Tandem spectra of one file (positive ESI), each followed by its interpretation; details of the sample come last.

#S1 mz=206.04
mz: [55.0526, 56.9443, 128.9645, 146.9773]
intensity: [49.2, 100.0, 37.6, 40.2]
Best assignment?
Reads as inorganic or metal-containing ion. This scan alone may not settle the call. Elutes at 19.1 min.

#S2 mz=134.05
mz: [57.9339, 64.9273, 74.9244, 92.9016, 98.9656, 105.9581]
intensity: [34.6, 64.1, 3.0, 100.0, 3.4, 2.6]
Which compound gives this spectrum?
Reads as inorganic or metal-containing ion. Elutes at 19.1 min.

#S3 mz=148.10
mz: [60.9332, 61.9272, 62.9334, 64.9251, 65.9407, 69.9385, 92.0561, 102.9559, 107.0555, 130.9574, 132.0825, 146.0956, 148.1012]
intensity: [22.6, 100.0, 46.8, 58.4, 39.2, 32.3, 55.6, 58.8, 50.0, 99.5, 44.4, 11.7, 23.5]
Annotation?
Reads as inorganic or metal-containing ion. This scan alone may not settle the call. Elutes at 19.1 min.

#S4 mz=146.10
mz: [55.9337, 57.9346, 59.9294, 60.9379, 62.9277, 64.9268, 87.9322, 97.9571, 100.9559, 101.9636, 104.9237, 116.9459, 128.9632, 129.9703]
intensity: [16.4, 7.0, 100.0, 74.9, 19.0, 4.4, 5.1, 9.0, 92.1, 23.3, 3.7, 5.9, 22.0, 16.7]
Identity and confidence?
Reads as inorganic or metal-containing ion. Elutes at 19.1 min.

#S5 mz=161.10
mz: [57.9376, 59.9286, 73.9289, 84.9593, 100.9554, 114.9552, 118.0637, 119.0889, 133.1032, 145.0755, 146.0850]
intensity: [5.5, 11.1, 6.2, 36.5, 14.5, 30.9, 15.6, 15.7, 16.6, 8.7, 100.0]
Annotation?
Reads as inorganic or metal-containing ion. This scan alone may not settle the call. Elutes at 19.1 min.

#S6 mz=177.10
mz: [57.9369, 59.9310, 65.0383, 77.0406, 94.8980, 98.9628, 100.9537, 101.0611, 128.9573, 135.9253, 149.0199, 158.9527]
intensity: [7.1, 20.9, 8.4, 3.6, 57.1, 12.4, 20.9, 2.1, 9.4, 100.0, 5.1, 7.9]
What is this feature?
Reads as inorganic or metal-containing ion. This scan alone may not settle the call. Elutes at 19.1 min.

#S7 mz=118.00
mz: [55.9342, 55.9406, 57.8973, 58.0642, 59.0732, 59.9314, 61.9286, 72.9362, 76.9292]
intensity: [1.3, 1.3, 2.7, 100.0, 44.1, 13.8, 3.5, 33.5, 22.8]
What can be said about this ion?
Reads as inorganic or metal-containing ion. This scan alone may not settle the call. Elutes at 19.1 min.

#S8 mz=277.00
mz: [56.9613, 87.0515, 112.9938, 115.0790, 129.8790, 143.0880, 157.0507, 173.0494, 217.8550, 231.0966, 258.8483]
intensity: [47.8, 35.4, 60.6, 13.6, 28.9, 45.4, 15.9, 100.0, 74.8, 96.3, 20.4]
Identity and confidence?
Reads as inorganic or metal-containing ion. This scan alone may not settle the call. Elutes at 19.1 min.

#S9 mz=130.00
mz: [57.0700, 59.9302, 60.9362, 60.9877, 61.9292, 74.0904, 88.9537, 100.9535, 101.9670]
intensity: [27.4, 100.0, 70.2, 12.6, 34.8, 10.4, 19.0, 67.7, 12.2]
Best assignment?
Reads as inorganic or metal-containing ion. The spectrum may be mixed. Elutes at 19.1 min.

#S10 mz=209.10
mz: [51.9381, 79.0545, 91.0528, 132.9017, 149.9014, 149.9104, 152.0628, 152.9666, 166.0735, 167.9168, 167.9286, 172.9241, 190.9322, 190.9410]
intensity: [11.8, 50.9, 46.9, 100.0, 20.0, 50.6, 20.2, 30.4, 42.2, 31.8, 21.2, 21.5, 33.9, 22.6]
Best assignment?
Reads as inorganic or metal-containing ion. This scan alone may not settle the call. Elutes at 19.1 min.

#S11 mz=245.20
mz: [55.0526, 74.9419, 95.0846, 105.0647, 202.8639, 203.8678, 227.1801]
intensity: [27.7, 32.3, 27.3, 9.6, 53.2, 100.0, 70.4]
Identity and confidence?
Reads as inorganic or metal-containing ion. This scan alone may not settle the call. Elutes at 19.1 min.

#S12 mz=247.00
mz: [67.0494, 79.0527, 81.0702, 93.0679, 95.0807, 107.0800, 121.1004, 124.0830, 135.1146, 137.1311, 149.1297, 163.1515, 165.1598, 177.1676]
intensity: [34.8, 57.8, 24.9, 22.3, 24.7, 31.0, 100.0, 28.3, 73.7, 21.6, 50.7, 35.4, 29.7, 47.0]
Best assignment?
Reads as inorganic or metal-containing ion. This scan alone may not settle the call. Elutes at 19.1 min.

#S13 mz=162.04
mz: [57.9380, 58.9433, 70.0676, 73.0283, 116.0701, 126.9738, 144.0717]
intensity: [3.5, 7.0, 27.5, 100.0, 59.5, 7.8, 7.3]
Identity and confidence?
No formula scored well. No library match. Elutes at 19.1 min.

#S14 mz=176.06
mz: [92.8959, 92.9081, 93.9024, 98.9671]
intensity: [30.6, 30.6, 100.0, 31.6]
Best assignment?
Reads as inorganic or metal-containing ion. This scan alone may not settle the call. Elutes at 19.1 min.

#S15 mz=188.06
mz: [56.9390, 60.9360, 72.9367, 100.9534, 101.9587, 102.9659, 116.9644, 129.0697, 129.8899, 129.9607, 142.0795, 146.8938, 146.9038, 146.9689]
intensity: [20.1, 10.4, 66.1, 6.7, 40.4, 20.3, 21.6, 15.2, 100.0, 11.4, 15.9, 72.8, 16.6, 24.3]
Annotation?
Reads as inorganic or metal-containing ion. This scan alone may not settle the call. Elutes at 19.1 min.

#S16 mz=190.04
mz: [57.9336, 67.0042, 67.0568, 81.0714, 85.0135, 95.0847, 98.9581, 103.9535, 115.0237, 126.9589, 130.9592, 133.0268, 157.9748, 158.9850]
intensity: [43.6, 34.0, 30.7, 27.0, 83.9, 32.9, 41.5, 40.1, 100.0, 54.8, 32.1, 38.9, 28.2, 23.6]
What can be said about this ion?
Reads as inorganic or metal-containing ion. This scan alone may not settle the call. Elutes at 19.1 min.

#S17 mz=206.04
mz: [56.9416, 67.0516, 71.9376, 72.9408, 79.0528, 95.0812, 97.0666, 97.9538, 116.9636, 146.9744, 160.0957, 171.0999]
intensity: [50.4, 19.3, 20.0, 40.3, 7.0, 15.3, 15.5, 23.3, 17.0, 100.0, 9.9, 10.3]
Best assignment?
Reads as inorganic or metal-containing ion. This scan alone may not settle the call. Elutes at 19.1 min.

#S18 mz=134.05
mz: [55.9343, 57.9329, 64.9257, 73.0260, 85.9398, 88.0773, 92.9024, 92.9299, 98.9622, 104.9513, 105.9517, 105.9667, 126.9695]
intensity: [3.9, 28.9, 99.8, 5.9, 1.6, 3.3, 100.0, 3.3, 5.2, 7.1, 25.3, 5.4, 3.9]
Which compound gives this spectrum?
Reads as inorganic or metal-containing ion. Elutes at 19.1 min.

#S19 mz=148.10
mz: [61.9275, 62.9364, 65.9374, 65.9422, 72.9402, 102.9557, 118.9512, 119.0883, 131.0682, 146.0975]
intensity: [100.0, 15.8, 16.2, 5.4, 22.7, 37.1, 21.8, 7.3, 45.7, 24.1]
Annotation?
Reads as inorganic or metal-containing ion. This scan alone may not settle the call. The spectrum may be mixed. Elutes at 19.1 min.

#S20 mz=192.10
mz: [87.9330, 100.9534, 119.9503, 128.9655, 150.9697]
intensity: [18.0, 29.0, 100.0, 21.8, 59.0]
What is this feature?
Reads as inorganic or metal-containing ion. This scan alone may not settle the call. Elutes at 19.1 min.

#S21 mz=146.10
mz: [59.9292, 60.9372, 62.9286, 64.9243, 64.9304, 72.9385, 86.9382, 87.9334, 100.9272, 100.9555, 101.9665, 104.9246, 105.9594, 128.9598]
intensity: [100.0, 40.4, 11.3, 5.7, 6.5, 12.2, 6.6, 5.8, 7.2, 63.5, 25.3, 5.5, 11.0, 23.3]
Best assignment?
Reads as inorganic or metal-containing ion. Elutes at 19.1 min.

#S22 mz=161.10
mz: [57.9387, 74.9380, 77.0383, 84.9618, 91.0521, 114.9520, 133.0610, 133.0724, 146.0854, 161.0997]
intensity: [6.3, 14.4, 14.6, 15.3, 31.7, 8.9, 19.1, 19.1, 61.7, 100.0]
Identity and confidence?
Reads as inorganic or metal-containing ion. This scan alone may not settle the call. Elutes at 19.1 min.

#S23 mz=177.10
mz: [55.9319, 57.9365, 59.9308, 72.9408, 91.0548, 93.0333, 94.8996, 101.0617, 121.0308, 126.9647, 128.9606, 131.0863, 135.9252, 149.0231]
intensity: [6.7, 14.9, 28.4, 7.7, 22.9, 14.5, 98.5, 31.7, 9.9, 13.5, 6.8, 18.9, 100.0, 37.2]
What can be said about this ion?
Reads as inorganic or metal-containing ion. This scan alone may not settle the call. Elutes at 19.1 min.

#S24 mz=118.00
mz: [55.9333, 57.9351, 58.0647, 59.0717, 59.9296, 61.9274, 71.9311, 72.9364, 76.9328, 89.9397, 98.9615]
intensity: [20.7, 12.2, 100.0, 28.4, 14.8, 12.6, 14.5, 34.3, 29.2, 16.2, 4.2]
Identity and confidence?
Reads as inorganic or metal-containing ion. This scan alone may not settle the call. Elutes at 19.1 min.

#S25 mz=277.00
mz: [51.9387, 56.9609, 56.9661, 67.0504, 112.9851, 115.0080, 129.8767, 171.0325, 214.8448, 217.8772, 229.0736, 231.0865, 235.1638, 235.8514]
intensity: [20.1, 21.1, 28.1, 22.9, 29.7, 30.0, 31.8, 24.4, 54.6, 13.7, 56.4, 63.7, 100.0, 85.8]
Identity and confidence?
Reads as inorganic or metal-containing ion. This scan alone may not settle the call. Elutes at 19.1 min.

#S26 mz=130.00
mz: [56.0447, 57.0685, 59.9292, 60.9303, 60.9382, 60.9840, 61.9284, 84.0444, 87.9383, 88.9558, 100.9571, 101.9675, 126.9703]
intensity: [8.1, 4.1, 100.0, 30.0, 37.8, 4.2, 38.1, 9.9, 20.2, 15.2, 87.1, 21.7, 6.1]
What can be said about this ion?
Reads as inorganic or metal-containing ion. Elutes at 19.1 min.

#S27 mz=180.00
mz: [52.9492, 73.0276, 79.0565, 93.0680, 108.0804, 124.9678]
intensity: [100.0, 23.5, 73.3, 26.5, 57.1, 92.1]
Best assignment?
Reads as inorganic or metal-containing ion. This scan alone may not settle the call. Elutes at 19.1 min.

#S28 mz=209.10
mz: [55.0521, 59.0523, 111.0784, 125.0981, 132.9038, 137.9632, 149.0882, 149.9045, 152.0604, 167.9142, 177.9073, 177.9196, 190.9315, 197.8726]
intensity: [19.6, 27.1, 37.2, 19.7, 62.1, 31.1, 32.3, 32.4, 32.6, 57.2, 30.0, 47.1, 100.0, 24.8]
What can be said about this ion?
Reads as inorganic or metal-containing ion. This scan alone may not settle the call. Elutes at 19.1 min.

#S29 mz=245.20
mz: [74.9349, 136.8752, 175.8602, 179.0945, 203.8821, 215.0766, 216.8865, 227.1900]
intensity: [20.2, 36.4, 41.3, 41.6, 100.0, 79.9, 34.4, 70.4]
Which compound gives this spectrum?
Reads as inorganic or metal-containing ion. This scan alone may not settle the call. Elutes at 19.1 min.

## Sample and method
Species: Mus musculus
Acquired on: ABI Sciex 5600 TripleTOF
Sample metadata: material: serum; genotype: wild type; treatment: PCB126; chromatography: Reversed phase; ACQUITY UPLC BEH C18 (100 x 2.1mm,1.7um)
Study: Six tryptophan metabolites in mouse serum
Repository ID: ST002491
